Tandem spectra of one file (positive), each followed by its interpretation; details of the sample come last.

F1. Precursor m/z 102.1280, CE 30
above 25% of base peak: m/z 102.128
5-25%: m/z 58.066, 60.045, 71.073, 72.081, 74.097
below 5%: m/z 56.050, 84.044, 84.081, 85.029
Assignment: Tentatively Triethylamine, CCN(CC)CC (C6H15N, [M+H]+). (p = 0.51). RT = 6.7 min.
Ranked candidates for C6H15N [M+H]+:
- Triethylamine, CCN(CC)CC 0.51
- something else 0.49
Peaks:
- m/z 102.128 C6H16N+ (precursor)
- m/z 74.097 C4H12N+ (loss of C2H4)
- m/z 72.081 C4H10N+ (loss of C2H6)
- m/z 58.066 C3H8N+ (loss of C3H8)

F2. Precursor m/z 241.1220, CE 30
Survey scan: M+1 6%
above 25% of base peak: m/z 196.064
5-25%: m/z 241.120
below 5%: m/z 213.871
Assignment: Composition C8H21N2O4S+; not identified further. A better scan would help confirm this. (p = 0.92). RT = 6.6 min.
Peaks:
- m/z 241.120 C8H21N2O4S+ (precursor)
- m/z 196.064 C6H14NO4S+ (loss of C2H7N)

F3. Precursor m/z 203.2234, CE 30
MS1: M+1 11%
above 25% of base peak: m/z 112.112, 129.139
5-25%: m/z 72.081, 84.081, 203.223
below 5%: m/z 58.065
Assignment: Likely formula C10H26N4 ([M+H]+, ion C10H27N4+). Class: Organonitrogen compounds. (p = 1.00). RT = 6.7 min.
Ranked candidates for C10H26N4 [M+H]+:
- Spermine, NCCCNCCCCNCCCN 0.30
- something else 0.70
Peaks:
- m/z 203.223 C10H27N4+ (precursor)
- m/z 129.139 C7H17N2+ (loss of C3H10N2)
- m/z 84.081 C5H10N+
- m/z 72.081 C4H10N+
- m/z 58.065 C3H8N+

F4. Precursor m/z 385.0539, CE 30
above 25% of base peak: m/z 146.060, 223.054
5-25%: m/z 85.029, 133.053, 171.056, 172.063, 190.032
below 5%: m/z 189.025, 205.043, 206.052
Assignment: Composition C14H18KO10+; not identified further. This ion alone may not settle the call. The spectrum may be mixed. RT = 6.7 min

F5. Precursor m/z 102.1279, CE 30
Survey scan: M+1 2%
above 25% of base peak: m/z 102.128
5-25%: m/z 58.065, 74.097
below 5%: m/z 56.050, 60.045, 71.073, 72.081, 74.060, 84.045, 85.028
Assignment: Tentatively Triethylamine, CCN(CC)CC (C6H15N, [M+H]+). Class: Organonitrogen compounds. (p = 0.51). RT = 6.6 min.
Ranked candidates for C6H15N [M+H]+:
- Triethylamine, CCN(CC)CC 0.51
- something else 0.49
Peaks:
- m/z 102.128 C6H16N+ (precursor)
- m/z 74.097 C4H12N+ (loss of C2H4)
- m/z 72.081 C4H10N+ (loss of C2H6)
- m/z 58.065 C3H8N+ (loss of C3H8)

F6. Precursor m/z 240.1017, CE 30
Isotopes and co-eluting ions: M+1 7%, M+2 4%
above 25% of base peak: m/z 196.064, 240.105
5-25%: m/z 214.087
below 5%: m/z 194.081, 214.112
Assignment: Candidate ion formulas, none certain: C7H18N3O4S+ (53% of fragment height). Top candidate: [M+H]+ of C7H17N3O4S. If C7H18N3O4S+: main product ions: 214.087 C5H16N3O4S+, 196.064 C6H14NO4S+. RT = 6.5 min

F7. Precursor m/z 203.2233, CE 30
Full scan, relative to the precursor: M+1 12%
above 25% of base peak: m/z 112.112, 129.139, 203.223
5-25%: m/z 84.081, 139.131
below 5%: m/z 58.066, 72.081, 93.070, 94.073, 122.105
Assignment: Likely formula C10H26N4 ([M+H]+, ion C10H27N4+). (p = 0.98). RT = 6.6 min.
Ranked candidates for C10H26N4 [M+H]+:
- Spermine, NCCCNCCCCNCCCN 0.30
- something else 0.70
Peaks:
- m/z 203.223 C10H27N4+ (precursor)
- m/z 129.139 C7H17N2+ (loss of C3H10N2)
- m/z 84.081 C5H10N+
- m/z 72.081 C4H10N+
- m/z 58.066 C3H8N+

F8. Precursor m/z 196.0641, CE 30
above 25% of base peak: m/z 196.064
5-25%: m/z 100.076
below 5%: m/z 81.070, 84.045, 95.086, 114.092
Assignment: [M+H]+ of C6H13NO4S; probably MES, O=S(=O)(O)CCN1CCOCC1 or a near isomer. (p = 0.87) The spectrum may be mixed. RT = 6.7 min.
Ranked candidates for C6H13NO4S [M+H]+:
- MES, O=S(=O)(O)CCN1CCOCC1 0.47
- something else 0.53
Peaks:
- m/z 196.064 C6H14NO4S+ (precursor)
- m/z 114.092 C6H12NO+ (loss of H2O3S)
- m/z 100.076 C5H10NO+ (loss of CH4O3S)
- m/z 84.045 C4H6NO+
- m/z 81.070 C6H9+

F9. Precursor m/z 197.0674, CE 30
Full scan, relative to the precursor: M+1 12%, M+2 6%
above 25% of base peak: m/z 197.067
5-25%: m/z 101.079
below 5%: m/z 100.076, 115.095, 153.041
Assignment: Composition C6H14NO4S+; not identified further. The selected precursor is its M+1 isotope peak. RT = 6.6 min

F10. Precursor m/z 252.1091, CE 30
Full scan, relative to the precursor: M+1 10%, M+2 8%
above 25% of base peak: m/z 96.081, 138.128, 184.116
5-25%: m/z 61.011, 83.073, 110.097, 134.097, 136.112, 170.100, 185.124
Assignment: Best ion formula, uncertain: C10H22NO2S2+. This ion alone may not settle the call. (p = 0.87). RT = 6.6 min.
Peaks:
- m/z 184.116 C10H18NS+ (loss of H4O2S)
- m/z 170.100 C9H16NS+ (loss of CH6O2S)
- m/z 138.128 C9H16N+
- m/z 136.112 C9H14N+
- m/z 134.097 C9H12N+
- m/z 110.097 C7H12N+
- m/z 96.081 C6H10N+
- m/z 61.011 C2H5S+

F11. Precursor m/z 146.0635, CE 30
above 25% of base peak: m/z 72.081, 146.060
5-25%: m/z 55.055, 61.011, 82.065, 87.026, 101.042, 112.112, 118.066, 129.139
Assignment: Candidate ion formulas, none certain: C6H12NOS+ (69% of fragment height). If C6H12NOS+: assigned ions: 101.042 C5H9S+, 87.026 C4H7S+, 82.065 C5H8N+, 72.081 C4H10N+, 61.011 C2H5S+, 55.055 C4H7+. The spectrum may be mixed. RT = 6.7 min

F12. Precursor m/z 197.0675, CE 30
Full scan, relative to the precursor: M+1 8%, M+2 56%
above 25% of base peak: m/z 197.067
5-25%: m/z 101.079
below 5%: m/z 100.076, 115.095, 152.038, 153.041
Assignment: Composition C6H14NO4S+; not identified further. The selected precursor is its M+1 isotope peak. RT = 6.6 min

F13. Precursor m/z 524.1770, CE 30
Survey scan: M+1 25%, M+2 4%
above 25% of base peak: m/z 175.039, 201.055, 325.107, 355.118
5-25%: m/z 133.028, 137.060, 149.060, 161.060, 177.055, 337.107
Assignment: Tentatively Feruloylmalate(4-O-8)Coniferyl alcohol-2, COc1cc(C(O)C(CO)Oc2ccc(C=CC(=O)OC(CC(=O)O)C(=O)O)cc2OC)ccc1O (C24H26O12, [M+NH4]+). (p = 0.61). RT = 6.6 min.
Ranked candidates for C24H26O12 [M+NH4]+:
- Feruloylmalate(4-O-8)Coniferyl alcohol-2, COc1cc(C(O)C(CO)Oc2ccc(C=CC(=O)OC(CC(=O)O)C(=O)O)cc2OC)ccc1O 0.61
- something else 0.39
Peaks:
- m/z 355.118 C20H19O6+
- m/z 325.107 C19H17O5+
- m/z 201.055 C12H9O3+
- m/z 177.055 C10H9O3+
- m/z 175.039 C10H7O3+
- m/z 161.060 C10H9O2+
- m/z 149.060 C9H9O2+
- m/z 137.060 C8H9O2+
- m/z 133.028 C8H5O2+

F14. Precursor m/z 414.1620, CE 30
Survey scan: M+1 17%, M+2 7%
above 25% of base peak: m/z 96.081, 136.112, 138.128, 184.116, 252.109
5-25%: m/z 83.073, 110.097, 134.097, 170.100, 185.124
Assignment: Likely formula C16H31NO7S2 ([M+H]+, ion C16H32NO7S2+). Class: Organooxygen compounds. (p = 0.76). RT = 6.6 min.
Ranked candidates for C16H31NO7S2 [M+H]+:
- CS(=O)CCCCCCCCC(=NO)SC1OC(CO)C(O)C(O)C1O 0.15
- something else 0.85
Peaks:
- m/z 252.109 C10H22NO2S2+
- m/z 184.116 C10H18NS+
- m/z 170.100 C9H16NS+
- m/z 138.128 C9H16N+
- m/z 136.112 C9H14N+
- m/z 134.097 C9H12N+
- m/z 110.097 C7H12N+
- m/z 96.081 C6H10N+

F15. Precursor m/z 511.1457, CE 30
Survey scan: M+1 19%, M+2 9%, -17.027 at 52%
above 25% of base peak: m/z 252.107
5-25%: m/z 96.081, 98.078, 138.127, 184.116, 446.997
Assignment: Composition C16H35N2O10S3+; not identified further. RT = 6.6 min

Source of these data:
Sample origin: Arabidopsis thaliana
MS platform: Thermo Q Exactive HF hybrid Orbitrap
This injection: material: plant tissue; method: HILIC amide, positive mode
Title: Arabidopsis Nit1 knockout metabolomics
